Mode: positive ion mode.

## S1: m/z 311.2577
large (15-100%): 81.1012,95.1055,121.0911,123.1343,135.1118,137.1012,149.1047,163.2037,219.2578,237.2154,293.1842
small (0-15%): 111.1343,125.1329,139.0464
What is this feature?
Best ion formula, uncertain: C19H35O3+. A better scan would help confirm this. Much of the strong signal is not assigned to this ion. RT = 22.4 min

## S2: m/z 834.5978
large (15-100%): 146.9821 [C2H5NaO4P+],629.5519 [C41H73O4+],651.5330,775.5256 [C43H77NaO8P+]
small (0-15%): 341.3059 [C21H41O3+],491.2542 [C25H41NaO6P+],834.6007 [C46H86NNaO8P+ (precursor)]
Identity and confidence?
Best ion formula, uncertain: C46H86NNaO8P+. Likely class: Glycerophospholipids. RT = 22.0 min

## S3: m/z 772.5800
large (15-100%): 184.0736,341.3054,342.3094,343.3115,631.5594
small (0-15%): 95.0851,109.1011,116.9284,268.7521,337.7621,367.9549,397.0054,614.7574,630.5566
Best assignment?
Small ions: 109.1011 C8H13+, 95.0851 C7H11+. RT = 22.3 min

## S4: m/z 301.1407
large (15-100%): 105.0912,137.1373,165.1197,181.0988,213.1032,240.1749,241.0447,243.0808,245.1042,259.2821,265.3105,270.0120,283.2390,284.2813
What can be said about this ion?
The ion is C16H22NaO4+. This ion alone may not settle the call. Much of the strong signal is not assigned to this ion. RT = 21.8 min

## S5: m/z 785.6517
large (15-100%): 184.0851 [C8H12N2O3+•],725.6660,726.5820 [C42H81NO6P+],767.7173
small (0-15%): 601.5914 [C41H77O2+],602.5933,727.5438
Which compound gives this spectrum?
Likely the lipid SM 40:2;O2 (C45H89N2O6P, [M+H]+). RT = 22.2 min

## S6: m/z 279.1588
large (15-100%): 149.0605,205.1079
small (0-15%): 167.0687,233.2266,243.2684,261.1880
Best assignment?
The ion is C16H23O4+. A better scan would help confirm this. Much of the strong signal is not assigned to this ion. RT = 21.8 min

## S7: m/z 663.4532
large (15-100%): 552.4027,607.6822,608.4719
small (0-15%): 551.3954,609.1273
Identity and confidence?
The ion is C42H64O4P+. A better scan would help confirm this. Much of the strong signal is not assigned to this ion. RT = 21.8 min

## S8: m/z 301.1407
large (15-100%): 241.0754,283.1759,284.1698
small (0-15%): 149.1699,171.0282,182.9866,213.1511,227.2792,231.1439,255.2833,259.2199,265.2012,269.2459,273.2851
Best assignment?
Best ion formula, uncertain: C16H22NaO4+. A better scan would help confirm this. Much of the strong signal is not assigned to this ion. RT = 22.6 min

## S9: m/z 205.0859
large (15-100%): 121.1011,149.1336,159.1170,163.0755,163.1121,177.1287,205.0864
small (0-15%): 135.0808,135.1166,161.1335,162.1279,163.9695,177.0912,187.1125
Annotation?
Best ion formula, uncertain: C12H13O3+. A better scan would help confirm this. RT = 22.8 min

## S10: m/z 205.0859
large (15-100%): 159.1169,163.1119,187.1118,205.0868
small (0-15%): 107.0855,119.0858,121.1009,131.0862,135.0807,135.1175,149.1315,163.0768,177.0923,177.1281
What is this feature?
Best ion formula, uncertain: C12H13O3+. A better scan would help confirm this. RT = 21.5 min

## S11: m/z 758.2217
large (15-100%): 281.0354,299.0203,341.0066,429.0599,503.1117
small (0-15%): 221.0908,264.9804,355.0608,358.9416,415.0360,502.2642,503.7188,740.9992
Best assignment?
Likely siloxane background ion. A better scan would help confirm this. RT = 22.9 min

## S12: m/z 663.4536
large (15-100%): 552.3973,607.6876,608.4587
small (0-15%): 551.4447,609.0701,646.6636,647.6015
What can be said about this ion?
The ion is C42H64O4P+. A better scan would help confirm this. Much of the strong signal is not assigned to this ion. RT = 22.9 min

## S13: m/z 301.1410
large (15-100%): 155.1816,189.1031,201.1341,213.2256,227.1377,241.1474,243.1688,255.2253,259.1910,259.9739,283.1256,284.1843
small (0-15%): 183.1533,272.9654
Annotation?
The ion is C16H22NaO4+. This ion alone may not settle the call. Much of the strong signal is not assigned to this ion. RT = 21.5 min

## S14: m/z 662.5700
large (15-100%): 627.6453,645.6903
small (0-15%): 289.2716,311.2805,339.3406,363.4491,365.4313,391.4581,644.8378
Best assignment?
The ion is C41H76NO5+. A better scan would help confirm this. Much of the strong signal is not assigned to this ion. RT = 23.0 min

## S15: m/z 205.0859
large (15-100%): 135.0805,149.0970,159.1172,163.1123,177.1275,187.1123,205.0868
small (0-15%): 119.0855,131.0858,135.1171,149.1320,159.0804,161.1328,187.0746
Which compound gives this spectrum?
Best ion formula, uncertain: C12H13O3+. A better scan would help confirm this. RT = 21.9 min

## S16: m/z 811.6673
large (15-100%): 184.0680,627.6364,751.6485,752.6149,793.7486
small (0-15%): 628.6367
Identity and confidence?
Best ion formula, uncertain: C47H92N2O6P+. A better scan would help confirm this. RT = 22.4 min

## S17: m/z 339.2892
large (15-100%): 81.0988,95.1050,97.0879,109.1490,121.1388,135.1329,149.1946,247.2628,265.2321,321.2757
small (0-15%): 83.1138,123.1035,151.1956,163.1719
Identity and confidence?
The ion is C21H39O3+. A better scan would help confirm this. Much of the strong signal is not assigned to this ion. RT = 22.5 min

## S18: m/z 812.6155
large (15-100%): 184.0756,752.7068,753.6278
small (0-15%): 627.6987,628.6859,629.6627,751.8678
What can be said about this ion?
Best ion formula, uncertain: C46H87NO8P+. A better scan would help confirm this. Much of the strong signal is not assigned to this ion. RT = 22.2 min

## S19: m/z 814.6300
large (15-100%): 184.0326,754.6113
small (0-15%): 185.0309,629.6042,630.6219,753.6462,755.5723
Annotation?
Best ion formula, uncertain: C46H89NO8P+. RT = 22.2 min

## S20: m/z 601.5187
large (15-100%): 95.0855 [C7H11+],109.1013 [C8H13+],121.1014 [C9H13+],135.1172 [C10H15+],601.5203 [C39H69O4+ (precursor)]
small (0-15%): 93.0699 [C7H9+],97.1011 [C7H13+],123.1171 [C9H15+],137.1329 [C10H17+],149.1329 [C11H17+],263.2377 [C18H31O+],265.2531 [C18H33O+],527.4838 [C36H63O2+],545.4944 [C36H65O3+]
Identity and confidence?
Best ion formula, uncertain: C39H69O4+. RT = 22.7 min

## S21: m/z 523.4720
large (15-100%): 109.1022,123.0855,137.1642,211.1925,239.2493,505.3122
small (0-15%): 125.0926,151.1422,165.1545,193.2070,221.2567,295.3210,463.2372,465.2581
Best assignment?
The ion is C33H63O4+. A better scan would help confirm this. RT = 22.2 min

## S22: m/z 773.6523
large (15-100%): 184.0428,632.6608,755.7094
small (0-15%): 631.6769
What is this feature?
Best ion formula, uncertain: C44H90N2O6P+. A better scan would help confirm this. RT = 22.9 min

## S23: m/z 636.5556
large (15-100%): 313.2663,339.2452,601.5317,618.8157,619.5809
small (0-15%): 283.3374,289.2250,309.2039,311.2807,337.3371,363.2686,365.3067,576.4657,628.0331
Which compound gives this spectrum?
The ion is C39H74NO5+. A better scan would help confirm this. Much of the strong signal is not assigned to this ion. RT = 23.0 min

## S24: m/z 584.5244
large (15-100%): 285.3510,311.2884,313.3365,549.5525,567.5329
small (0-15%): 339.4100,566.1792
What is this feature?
Best ion formula, uncertain: C35H70NO5+. Much of the strong signal is not assigned to this ion. RT = 22.3 min

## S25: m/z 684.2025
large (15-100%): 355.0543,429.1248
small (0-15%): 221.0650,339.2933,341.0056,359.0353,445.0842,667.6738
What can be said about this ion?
Likely siloxane background ion. A better scan would help confirm this. RT = 22.0 min

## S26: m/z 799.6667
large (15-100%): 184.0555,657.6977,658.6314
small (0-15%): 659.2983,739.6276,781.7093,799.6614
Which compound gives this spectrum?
Ion C46H92N2O6P+, likely [M+H]+ of C46H91N2O6P; structure open. A better scan would help confirm this. RT = 23.1 min

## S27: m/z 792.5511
large (15-100%): 120.9663,164.0087 [C2H8NNaO4P+],184.0738,629.5516 [C41H73O4+],651.5331 [C41H72NaO4+]
small (0-15%): 145.9980,185.0774,186.0780,341.3058 [C21H41O3+],443.2540,465.2382 [C23H39NaO6P+],669.5440,749.5107 [C41H75NaO8P+],792.5515 [C43H80NNaO8P+ (precursor)]
Which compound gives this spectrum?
Best ion formula, uncertain: C43H80NNaO8P+. Likely class: Glycerophospholipids. RT = 22.3 min

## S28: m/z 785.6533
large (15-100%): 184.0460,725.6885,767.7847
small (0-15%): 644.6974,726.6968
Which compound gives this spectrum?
The ion is C45H90N2O6P+. A better scan would help confirm this. Much of the strong signal is not assigned to this ion. RT = 22.8 min

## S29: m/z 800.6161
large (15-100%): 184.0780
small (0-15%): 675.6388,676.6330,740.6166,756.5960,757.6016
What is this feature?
Best ion formula, uncertain: C45H87NO8P+. Much of the strong signal is not assigned to this ion. RT = 21.6 min

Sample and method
Source: Homo sapiens
Acquired on: LTQ Orbitrap Velos
This injection: extract: chloroform/methanol lipid phase (MPLEx); treatment: mock infection (no virus); time: 8 h; method: lipidomics LC-MS/MS positive mode, LTQ Orbitrap Velos; material: hepatocarcinoma cell line cells
Dataset: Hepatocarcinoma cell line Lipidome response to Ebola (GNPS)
